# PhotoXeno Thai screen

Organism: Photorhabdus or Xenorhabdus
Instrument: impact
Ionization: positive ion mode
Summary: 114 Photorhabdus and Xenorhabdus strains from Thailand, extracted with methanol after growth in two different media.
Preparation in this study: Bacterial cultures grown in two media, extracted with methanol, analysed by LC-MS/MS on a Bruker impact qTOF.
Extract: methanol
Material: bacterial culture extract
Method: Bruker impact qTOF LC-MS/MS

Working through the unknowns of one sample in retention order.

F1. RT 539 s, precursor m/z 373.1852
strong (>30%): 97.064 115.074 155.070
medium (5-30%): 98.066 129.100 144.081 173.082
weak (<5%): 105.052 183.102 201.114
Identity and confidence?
Formula candidates: C19H25N4O4+ (score 0.27, explains 87%). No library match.

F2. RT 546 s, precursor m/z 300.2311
strong (>30%): 105.069 [C8H9+] 107.084 [C8H11+]
medium (5-30%): 103.052 [C8H7+] 105.090 106.070 119.060 122.096 [C8H12N+] 126.978 128.970 130.063 [C9H8N+] 132.045 [C8H6NO+] 133.101 [C10H13+] 135.084 136.119 137.009 144.085 145.957 148.076 [C9H10NO+] 148.956 149.133 [C11H17+] 158.045 169.052 175.040 181.965 219.086 238.023 256.041 258.243
Best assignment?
Ion formula probably C20H30NO+. Estimated probability 0.80.

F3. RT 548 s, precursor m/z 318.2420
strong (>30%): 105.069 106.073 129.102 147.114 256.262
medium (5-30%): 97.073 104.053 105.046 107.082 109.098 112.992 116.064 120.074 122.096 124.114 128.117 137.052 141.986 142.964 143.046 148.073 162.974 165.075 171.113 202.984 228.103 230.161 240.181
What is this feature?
Ion formula probably C20H32NO2+. Much of the strong signal is not assigned to this ion.
